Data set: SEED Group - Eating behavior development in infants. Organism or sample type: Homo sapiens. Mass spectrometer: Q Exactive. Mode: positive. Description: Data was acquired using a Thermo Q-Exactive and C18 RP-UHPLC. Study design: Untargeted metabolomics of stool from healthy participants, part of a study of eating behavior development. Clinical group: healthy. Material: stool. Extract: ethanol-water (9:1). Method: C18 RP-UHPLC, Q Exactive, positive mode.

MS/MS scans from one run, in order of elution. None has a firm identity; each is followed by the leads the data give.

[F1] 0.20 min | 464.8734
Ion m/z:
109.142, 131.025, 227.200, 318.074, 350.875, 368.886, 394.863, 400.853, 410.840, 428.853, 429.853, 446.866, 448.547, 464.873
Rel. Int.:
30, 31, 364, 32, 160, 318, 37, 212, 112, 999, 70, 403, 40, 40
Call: Likely inorganic or metal-containing ion. Estimated probability 0.80.

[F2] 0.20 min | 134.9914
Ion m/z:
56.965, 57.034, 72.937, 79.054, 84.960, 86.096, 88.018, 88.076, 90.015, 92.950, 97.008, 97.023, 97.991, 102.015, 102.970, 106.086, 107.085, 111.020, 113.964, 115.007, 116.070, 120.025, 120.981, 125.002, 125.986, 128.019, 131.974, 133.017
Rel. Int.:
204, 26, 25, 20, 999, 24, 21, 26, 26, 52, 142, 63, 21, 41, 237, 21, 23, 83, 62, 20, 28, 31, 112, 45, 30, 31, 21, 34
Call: Likely inorganic or metal-containing ion. This scan alone may not settle the call. Estimated probability 0.78.

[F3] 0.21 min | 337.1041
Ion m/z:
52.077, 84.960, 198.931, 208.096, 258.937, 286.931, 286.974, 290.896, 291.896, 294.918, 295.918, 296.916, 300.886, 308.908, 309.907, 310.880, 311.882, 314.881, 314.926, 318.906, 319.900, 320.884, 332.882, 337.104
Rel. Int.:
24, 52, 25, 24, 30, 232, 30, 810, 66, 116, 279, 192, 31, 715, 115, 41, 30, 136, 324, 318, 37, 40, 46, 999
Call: Ion formula C18H18NaO5+; adduct and structure open. Another ion of the same compound would help confirm this. Some main peaks are unassigned, so the spectrum may be mixed.

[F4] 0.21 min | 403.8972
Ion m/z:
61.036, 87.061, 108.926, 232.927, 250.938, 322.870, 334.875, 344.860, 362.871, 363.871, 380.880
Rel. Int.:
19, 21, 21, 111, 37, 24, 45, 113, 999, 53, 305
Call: Likely inorganic or metal-containing ion. Estimated probability 0.80.

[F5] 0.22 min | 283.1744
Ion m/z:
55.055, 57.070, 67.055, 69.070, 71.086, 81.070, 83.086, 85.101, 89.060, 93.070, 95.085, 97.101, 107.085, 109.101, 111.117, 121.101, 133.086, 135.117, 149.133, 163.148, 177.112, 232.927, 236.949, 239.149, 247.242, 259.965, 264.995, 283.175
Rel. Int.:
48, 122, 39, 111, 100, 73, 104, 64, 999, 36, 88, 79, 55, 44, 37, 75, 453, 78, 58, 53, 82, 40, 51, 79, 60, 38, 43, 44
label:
C4H7+, C4H9+, -, C5H9+, C5H11+, C6H9+, C6H11+, C6H13+ loss of C6H14O7, C4H9O2+ loss of C8H18O5, -, C7H11+ loss of C5H16O7, C7H13+ loss of C5H14O7, C8H11+ loss of C4H16O7, C8H13+ loss of C4H14O7, -, C9H13+ loss of C3H14O7, -, C10H15+ loss of C2H12O7, C11H17+ loss of CH10O7, -, C8H17O4+ loss of C4H10O3, -, -, C10H23O6+ loss of C2H4O, -, -, -, C12H27O7+ (precursor)
Call: [M+H]+ of C12H26O7; best candidate, uncertain: Hexaethylene glycol, OCCOCCOCCOCCOCCOCCO. Likely class: Organooxygen compounds. Estimated probability 0.64.
Ranked candidates for C12H26O7 [M+H]+: Hexaethylene glycol, OCCOCCOCCOCCOCCOCCO (64%); other (36%)

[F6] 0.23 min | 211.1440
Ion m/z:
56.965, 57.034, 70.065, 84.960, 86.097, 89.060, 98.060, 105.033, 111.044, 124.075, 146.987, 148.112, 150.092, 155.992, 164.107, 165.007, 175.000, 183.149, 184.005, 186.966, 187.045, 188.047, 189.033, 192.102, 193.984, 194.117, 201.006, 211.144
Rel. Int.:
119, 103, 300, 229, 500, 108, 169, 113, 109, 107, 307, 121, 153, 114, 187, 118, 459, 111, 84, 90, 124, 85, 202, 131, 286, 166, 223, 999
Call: Ion formula C11H19N2O2+; adduct and structure open.

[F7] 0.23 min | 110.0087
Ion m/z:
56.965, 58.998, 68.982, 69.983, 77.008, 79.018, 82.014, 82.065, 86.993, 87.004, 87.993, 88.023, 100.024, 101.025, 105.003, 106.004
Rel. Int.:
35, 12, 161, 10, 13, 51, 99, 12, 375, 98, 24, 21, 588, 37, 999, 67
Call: Reads as magnesium adduct ion (MgC3H4NO2+). Estimated probability 0.96.

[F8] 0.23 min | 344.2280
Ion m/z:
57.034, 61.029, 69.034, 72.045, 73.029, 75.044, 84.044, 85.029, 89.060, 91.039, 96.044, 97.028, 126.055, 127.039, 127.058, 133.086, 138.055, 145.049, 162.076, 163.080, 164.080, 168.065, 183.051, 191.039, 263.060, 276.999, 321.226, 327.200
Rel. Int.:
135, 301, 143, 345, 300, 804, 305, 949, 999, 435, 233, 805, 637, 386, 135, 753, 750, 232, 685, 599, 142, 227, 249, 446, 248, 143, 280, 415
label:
C3H5O+, C2H5O2+, C4H5O+, -, C3H5O2+, C3H7O2+, -, C4H5O2+, C4H9O2+, C3H7O3+, -, C5H5O2+, -, C6H7O3+, -, -, -, C6H9O4+ loss of C8H25NO4, C6H12NO4+ loss of C8H22O4, -, -, C8H10NO3+ loss of C6H24O5, C5H11O7+ loss of C9H23NO, -, -, -, -, C14H31O8+ loss of NH3
Call: Ion formula probably C14H34NO8+. Estimated probability 0.89.

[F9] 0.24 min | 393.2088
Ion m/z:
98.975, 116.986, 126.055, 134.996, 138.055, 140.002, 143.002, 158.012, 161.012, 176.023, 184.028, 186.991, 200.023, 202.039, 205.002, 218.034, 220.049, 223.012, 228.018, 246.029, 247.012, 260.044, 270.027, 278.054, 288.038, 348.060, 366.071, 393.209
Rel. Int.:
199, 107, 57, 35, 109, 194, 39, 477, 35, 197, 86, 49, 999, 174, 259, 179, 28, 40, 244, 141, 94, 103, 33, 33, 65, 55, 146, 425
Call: Ion formula C16H34NaO9+; adduct and structure open. Another ion of the same compound would help confirm this.

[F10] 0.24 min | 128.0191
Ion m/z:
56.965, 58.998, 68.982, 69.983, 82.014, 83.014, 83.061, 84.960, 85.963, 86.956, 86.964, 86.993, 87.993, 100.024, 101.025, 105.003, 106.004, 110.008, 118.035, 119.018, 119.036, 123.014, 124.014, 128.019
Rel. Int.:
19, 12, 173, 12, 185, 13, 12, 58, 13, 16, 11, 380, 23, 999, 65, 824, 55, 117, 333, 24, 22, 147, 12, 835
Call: Reads as magnesium adduct ion (MgC3H6NO3+). Estimated probability 0.73.

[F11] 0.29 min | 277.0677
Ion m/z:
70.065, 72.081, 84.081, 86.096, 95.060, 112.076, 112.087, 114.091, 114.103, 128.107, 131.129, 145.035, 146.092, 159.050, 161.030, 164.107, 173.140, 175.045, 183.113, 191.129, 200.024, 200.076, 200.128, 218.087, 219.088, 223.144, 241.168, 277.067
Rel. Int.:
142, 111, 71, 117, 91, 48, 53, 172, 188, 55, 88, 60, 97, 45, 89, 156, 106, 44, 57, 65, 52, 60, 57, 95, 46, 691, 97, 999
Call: By mass alone: 146.092 C5H12N3O2+, 128.107 C7H14NO+, 114.103 C5H12N3+, 114.091 C6H12NO+, 112.076 C6H10NO+, 95.060 C5H7N2+, 86.096 C5H12N+, 84.081 C5H10N+, 72.081 C4H10N+, 70.065 C4H8N+. Commonly read as 86.096 (leucine or isoleucine immonium), 70.065 (proline immonium), though other structures fit. No formula scored well. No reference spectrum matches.

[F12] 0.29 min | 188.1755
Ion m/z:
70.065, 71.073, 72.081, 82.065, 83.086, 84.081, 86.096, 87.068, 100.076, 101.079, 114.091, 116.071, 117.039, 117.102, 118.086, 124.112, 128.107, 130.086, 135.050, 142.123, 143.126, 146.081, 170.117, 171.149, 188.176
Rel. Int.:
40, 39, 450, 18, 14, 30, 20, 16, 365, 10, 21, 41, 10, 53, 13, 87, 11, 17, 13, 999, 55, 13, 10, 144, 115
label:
C4H8N+ loss of C5H14N2O, -, C4H10N+ loss of C5H12N2O, -, -, -, -, -, C5H10NO+ loss of C4H12N2, -, -, -, -, C5H13N2O+ loss of C4H9N, -, C8H14N+ loss of CH8N2O, -, -, -, C8H16NO+ loss of CH6N2, -, -, -, C9H19N2O+ loss of NH3, C9H22N3O+ (precursor)
Call: Ion C9H22N3O+, likely [M+H]+ of C9H21N3O; structure open. This scan alone may not settle the call. Estimated probability 0.92.
Ranked candidates for C9H21N3O [M+H]+: N1-Acetylspermidine, CC(=O)NCCCNCCCCN (26%); other (74%)

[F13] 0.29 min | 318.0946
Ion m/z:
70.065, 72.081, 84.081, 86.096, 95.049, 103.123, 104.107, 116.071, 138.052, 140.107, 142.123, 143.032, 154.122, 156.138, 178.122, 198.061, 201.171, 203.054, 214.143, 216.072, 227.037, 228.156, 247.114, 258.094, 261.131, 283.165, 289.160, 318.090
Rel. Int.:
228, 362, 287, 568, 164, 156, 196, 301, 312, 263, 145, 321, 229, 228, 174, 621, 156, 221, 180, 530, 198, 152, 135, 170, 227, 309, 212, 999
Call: By mass alone: 140.107 C8H14NO+, 116.071 C5H10NO2+, 104.107 C5H14NO+, 103.123 C5H15N2+, 95.049 C6H7O+, 86.096 C5H12N+, 84.081 C5H10N+, 72.081 C4H10N+, 70.065 C4H8N+. Commonly read as 104.107 (choline), 86.096 (leucine or isoleucine immonium), 84.081 (lysine or pipecolate immonium), though other structures fit. No formula scored well. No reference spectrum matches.

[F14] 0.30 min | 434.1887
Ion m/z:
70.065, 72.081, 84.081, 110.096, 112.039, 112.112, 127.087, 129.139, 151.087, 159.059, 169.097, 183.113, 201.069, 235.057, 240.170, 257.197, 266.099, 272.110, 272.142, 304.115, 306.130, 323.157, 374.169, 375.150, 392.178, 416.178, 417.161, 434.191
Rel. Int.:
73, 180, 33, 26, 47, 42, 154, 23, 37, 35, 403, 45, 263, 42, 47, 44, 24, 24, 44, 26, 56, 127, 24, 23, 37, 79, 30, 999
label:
C4H8N+, C4H10N+, C5H10N+, C7H12N+, C5H6NO2+, C7H14N+, C6H11N2O+, C7H17N2+, C8H11N2O+, C6H11N2OS+, C8H13N2O2+, C9H15N2O2+, -, -, C12H22N3O2+ loss of C5H10N2O2S2, C12H25N4O2+ loss of C5H7NO2S2, C9H20N3O2S2+ loss of C8H12N2O2, -, C12H22N3O2S+ loss of C5H10N2O2S, C12H22N3O2S2+ loss of C5H10N2O2, C12H24N3O2S2+ loss of C5H8N2O2, C12H27N4O2S2+ loss of C5H5NO2, C15H28N5O2S2+ loss of C2H4O2, -, C15H30N5O3S2+ loss of C2H2O, C17H30N5O3S2+ loss of H2O, C17H29N4O4S2+ loss of NH3, C17H32N5O4S2+ (precursor)
Call: Ion C17H32N5O4S2+, likely [M+H]+ of C17H31N5O4S2; structure open. Likely class: Carboxylic acids and derivatives. Estimated probability 0.87.

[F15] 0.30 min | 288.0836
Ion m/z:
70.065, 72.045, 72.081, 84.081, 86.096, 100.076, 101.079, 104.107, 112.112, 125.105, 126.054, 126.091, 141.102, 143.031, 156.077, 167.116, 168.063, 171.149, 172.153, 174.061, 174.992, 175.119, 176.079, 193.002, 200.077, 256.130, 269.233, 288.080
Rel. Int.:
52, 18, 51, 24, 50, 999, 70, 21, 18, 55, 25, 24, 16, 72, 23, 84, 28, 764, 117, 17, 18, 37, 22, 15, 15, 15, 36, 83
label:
C4H8N+, -, C4H10N+, -, C5H12N+, C5H10NO+ loss of C5H9KO5, -, -, -, -, -, -, -, -, -, -, -, -, -, -, -, -, -, -, -, -, -, -
Call: Ion formula probably C10H19KNO6+. Another ion of the same compound would help confirm this. Estimated probability 0.68.

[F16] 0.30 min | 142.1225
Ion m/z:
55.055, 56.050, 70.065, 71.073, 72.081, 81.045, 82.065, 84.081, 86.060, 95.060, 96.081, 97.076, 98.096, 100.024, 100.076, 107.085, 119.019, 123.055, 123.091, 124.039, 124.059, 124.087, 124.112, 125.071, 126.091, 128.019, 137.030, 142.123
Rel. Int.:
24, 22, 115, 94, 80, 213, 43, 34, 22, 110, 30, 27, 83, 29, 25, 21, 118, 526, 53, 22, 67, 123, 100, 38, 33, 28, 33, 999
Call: Ion formula probably C8H16NO+. Possibly formed in the source.

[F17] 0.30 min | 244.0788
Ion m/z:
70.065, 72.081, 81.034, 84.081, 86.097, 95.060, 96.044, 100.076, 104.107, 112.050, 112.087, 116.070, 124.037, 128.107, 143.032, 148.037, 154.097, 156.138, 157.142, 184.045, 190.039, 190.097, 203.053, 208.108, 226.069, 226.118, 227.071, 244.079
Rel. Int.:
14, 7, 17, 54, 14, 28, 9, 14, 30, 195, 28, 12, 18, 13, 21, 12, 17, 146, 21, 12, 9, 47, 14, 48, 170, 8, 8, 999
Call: Ion C8H15NNaO6+, likely [M+Na]+ of C8H15NO6; structure open.

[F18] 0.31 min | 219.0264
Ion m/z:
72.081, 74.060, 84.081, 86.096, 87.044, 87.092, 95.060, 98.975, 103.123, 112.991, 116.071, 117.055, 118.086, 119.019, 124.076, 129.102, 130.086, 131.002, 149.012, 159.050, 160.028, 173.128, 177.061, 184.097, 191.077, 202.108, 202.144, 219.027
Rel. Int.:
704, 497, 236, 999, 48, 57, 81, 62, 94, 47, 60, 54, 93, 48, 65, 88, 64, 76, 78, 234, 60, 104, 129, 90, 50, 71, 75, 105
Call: By mass alone: 74.060 C3H8NO+. No formula scored well. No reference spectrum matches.

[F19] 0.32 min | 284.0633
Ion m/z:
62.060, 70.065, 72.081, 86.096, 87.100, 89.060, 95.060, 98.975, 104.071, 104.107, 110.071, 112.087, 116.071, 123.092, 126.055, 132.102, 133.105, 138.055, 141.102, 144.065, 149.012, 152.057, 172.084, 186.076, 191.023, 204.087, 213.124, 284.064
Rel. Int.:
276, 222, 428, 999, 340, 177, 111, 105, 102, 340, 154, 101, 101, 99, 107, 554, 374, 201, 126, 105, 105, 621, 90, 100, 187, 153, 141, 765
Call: By mass alone: 144.065 C6H10NO3+, 138.055 C7H8NO2+, 132.102 C6H14NO2+, 126.055 C6H8NO2+, 116.071 C5H10NO2+, 112.087 C5H10N3+, 110.071 C5H8N3+, 104.107 C5H14NO+, 104.071 C4H10NO2+, 95.060 C5H7N2+, 89.060 C4H9O2+, 72.081 C4H10N+, 70.065 C4H8N+, 62.060 C2H8NO+. Commonly read as 110.071 (histidine immonium), 104.107 (choline), 89.060 (polyethylene glycol unit), though other structures fit. No formula scored well. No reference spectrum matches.
